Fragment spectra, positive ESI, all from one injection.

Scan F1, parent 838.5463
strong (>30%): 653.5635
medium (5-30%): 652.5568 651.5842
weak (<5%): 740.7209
The ion is C46H79NO10P+. The selected precursor is its M+2 isotope peak. RT = 3097 s

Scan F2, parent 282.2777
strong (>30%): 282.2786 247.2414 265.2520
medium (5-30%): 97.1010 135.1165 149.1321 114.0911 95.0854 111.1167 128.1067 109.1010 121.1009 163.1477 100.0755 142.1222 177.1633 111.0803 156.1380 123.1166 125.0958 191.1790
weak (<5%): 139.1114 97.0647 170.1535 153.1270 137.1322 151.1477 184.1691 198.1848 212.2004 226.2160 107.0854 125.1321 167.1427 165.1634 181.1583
Tentatively the lipid FA 18:1 amide (C18H35NO, [M+H]+). RT = 3090 s.
Assigned peaks: 95.0854 C7H11+ (C11H25NO lost); 97.0647 C6H9O+ (C12H27N lost); 97.1010 C7H13+ (C11H23NO lost); 100.0755 C5H10NO+ (C13H26 lost); 107.0854 C8H11+ (C10H25NO lost); 109.1010 C8H13+ (C10H23NO lost); 111.0803 C7H11O+ (C11H25N lost); 111.1167 C8H15+ (C10H21NO lost); 114.0911 C6H12NO+ (C12H24 lost); 121.1009 C9H13+ (C9H23NO lost); 123.1166 C9H15+ (C9H21NO lost); 125.0958 C8H13O+ (C10H23N lost); 125.1321 C9H17+ (C9H19NO lost); 128.1067 C7H14NO+ (C11H22 lost); 135.1165 C10H15+ (C8H21NO lost); 137.1322 C10H17+ (C8H19NO lost); 139.1114 C9H15O+ (C9H21N lost); 142.1222 C8H16NO+ (C10H20 lost); 149.1321 C11H17+ (C7H19NO lost); 151.1477 C11H19+ (C7H17NO lost); 153.1270 C10H17O+ (C8H19N lost); 156.1380 C9H18NO+ (C9H18 lost); 165.1634 C12H21+ (C6H15NO lost); 167.1427 C11H19O+ (C7H17N lost); 170.1535 C10H20NO+ (C8H16 lost); 181.1583 C12H21O+ (C6H15N lost); 184.1691 C11H22NO+ (C7H14 lost); 198.1848 C12H24NO+ (C6H12 lost); 212.2004 C13H26NO+ (C5H10 lost); 226.2160 C14H28NO+ (C4H8 lost); 247.2414 C18H31+ (H2O + NH3 lost); 265.2520 C18H33O+ (NH3 lost); 282.2786 C18H36NO+ (precursor)

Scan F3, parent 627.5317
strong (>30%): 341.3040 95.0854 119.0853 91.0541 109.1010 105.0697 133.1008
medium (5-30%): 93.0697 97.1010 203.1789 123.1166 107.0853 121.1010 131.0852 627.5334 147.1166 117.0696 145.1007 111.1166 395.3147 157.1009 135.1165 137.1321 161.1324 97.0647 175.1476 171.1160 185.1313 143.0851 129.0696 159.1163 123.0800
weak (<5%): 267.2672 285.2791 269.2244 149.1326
Tentative composition C41H71O4+. RT = 3075 s.
Assigned peaks: 91.0541 C7H7+; 93.0697 C7H9+; 95.0854 C7H11+; 97.0647 C6H9O+; 97.1010 C7H13+; 105.0697 C8H9+; 107.0853 C8H11+; 109.1010 C8H13+; 111.1166 C8H15+; 117.0696 C9H9+; 119.0853 C9H11+; 121.1010 C9H13+; 123.0800 C8H11O+; 123.1166 C9H15+; 129.0696 C10H9+; 131.0852 C10H11+; 133.1008 C10H13+; 135.1165 C10H15+; 137.1321 C10H17+; 143.0851 C11H11+; 145.1007 C11H13+; 147.1166 C11H15+; 157.1009 C12H13+; 159.1163 C12H15+; 161.1324 C12H17+; 171.1160 C13H15+; 175.1476 C13H19+; 185.1313 C14H17+; 203.1789 C15H23+; 267.2672 C18H35O+; 285.2791 C18H37O2+; 341.3040 C21H41O3+; 395.3147 C24H43O4+; 627.5334 C41H71O4+ (precursor)

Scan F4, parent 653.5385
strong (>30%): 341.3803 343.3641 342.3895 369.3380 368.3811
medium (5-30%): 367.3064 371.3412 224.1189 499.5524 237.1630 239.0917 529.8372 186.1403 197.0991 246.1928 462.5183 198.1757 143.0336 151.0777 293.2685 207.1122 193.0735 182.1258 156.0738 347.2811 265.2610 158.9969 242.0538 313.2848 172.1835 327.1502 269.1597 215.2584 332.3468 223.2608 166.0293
Tentative composition C43H71O4+. The selected precursor is its M+2 isotope peak. RT = 3065 s

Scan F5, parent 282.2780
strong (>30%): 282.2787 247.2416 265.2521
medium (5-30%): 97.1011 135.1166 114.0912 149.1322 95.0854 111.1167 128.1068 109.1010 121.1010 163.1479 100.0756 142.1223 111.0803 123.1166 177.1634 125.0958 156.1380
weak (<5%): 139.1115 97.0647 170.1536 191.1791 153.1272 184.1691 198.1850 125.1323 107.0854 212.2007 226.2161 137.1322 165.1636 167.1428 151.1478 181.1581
Tentatively the lipid FA 18:1 amide (C18H35NO, [M+H]+). RT = 3150 s.
Assigned peaks: 95.0854 C7H11+ (C11H25NO lost); 97.0647 C6H9O+ (C12H27N lost); 97.1011 C7H13+ (C11H23NO lost); 100.0756 C5H10NO+ (C13H26 lost); 107.0854 C8H11+ (C10H25NO lost); 109.1010 C8H13+ (C10H23NO lost); 111.0803 C7H11O+ (C11H25N lost); 111.1167 C8H15+ (C10H21NO lost); 114.0912 C6H12NO+ (C12H24 lost); 121.1010 C9H13+ (C9H23NO lost); 123.1166 C9H15+ (C9H21NO lost); 125.0958 C8H13O+ (C10H23N lost); 125.1323 C9H17+ (C9H19NO lost); 128.1068 C7H14NO+ (C11H22 lost); 135.1166 C10H15+ (C8H21NO lost); 137.1322 C10H17+ (C8H19NO lost); 139.1115 C9H15O+ (C9H21N lost); 142.1223 C8H16NO+ (C10H20 lost); 149.1322 C11H17+ (C7H19NO lost); 151.1478 C11H19+ (C7H17NO lost); 153.1272 C10H17O+ (C8H19N lost); 156.1380 C9H18NO+ (C9H18 lost); 165.1636 C12H21+ (C6H15NO lost); 167.1428 C11H19O+ (C7H17N lost); 170.1536 C10H20NO+ (C8H16 lost); 181.1581 C12H21O+ (C6H15N lost); 184.1691 C11H22NO+ (C7H14 lost); 198.1850 C12H24NO+ (C6H12 lost); 212.2007 C13H26NO+ (C5H10 lost); 226.2161 C14H28NO+ (C4H8 lost); 247.2416 C18H31+ (H2O + NH3 lost); 265.2521 C18H33O+ (NH3 lost); 282.2787 C18H36NO+ (precursor)

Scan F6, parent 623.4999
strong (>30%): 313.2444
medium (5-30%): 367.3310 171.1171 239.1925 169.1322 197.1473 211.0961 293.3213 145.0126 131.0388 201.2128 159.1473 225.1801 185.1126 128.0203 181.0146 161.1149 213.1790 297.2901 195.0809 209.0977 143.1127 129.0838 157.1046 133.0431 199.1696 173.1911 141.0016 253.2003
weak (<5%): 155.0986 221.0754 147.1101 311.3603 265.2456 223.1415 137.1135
The ion is C41H67O4+. A better scan would help confirm this. Some main peaks are unassigned, so the spectrum may be mixed. RT = 3117 s

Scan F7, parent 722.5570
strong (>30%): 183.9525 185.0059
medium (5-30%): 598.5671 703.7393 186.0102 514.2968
Tentative composition C39H79NO8P+. The selected precursor is its M+2 isotope peak. RT = 3121 s

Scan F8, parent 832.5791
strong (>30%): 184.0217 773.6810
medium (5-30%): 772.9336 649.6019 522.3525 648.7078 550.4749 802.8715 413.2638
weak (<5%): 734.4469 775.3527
Tentative composition C48H83NO8P+. A better scan would help confirm this. Some main peaks are unassigned, so the spectrum may be mixed. RT = 3137 s

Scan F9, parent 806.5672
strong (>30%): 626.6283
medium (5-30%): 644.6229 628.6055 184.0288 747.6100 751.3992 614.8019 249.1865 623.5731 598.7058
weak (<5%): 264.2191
Tentative composition C46H81NO8P+. RT = 3137 s

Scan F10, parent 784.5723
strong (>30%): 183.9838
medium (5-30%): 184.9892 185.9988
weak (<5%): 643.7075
Tentative composition C44H81NO8P+. The selected precursor is its M+2 isotope peak. RT = 3066 s

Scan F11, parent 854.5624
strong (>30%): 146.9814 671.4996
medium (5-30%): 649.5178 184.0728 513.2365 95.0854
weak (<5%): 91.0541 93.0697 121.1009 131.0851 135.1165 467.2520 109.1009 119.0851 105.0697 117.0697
Likely formula C48H82NO8P ([M+Na]+, ion C48H82NNaO8P+). Class: Glycerophospholipids. RT = 3078 s.
Assigned peaks: 91.0541 C7H7+; 93.0697 C7H9+; 95.0854 C7H11+; 121.1009 C9H13+; 131.0851 C10H11+; 135.1165 C10H15+; 146.9814 C2H5NaO4P+; 467.2520 C23H41NaO6P+; 513.2365 C27H39NaO6P+

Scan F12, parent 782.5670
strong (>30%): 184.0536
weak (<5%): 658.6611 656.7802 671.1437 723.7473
Tentative composition C44H81NO8P+. RT = 3060 s

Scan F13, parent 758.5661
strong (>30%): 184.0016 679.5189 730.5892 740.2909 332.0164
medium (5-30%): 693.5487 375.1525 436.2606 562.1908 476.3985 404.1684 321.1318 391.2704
Tentative composition C42H81NO8P+. A better scan would help confirm this. RT = 3060 s

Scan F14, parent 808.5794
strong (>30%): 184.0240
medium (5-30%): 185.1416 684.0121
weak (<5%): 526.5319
Tentatively the lipid PC 38:5 (C46H82NO8P, [M+H]+). A better scan would help confirm this. RT = 3105 s.
Assigned peaks: 184.0240 C7H6NO5+

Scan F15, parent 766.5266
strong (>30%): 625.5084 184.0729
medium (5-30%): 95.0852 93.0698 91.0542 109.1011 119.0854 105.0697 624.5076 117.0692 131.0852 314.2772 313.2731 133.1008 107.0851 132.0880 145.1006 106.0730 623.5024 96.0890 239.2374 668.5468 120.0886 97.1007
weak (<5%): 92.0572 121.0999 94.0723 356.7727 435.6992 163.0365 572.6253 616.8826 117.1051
Tentative composition C43H75NO8P+. Class: Glycerophospholipids. The selected precursor is its M+2 isotope peak. RT = 3111 s

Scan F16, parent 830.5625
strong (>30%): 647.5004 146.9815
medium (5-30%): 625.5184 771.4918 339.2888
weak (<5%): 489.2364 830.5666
Likely formula C46H82NO8P ([M+Na]+, ion C46H82NNaO8P+). RT = 3140 s.
Assigned peaks: 146.9815 C2H5NaO4P+; 339.2888 C21H39O3+; 489.2364 C25H39NaO6P+; 771.4918 C43H73NaO8P+ (C3H9N lost); 830.5666 C46H82NNaO8P+ (precursor)

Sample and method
Organism or sample type: Mus musculus
Mass spectrometer: LTQ Orbitrap Velos
Method: LC-MS/MS lipidomics, positive mode, C18 150 mm
Material: brain cortex
Time: 4 days
Treatment: mock (PBS)
Strain: C57BL/6J
Extract: MPLEx chloroform/methanol, lipid phase
Data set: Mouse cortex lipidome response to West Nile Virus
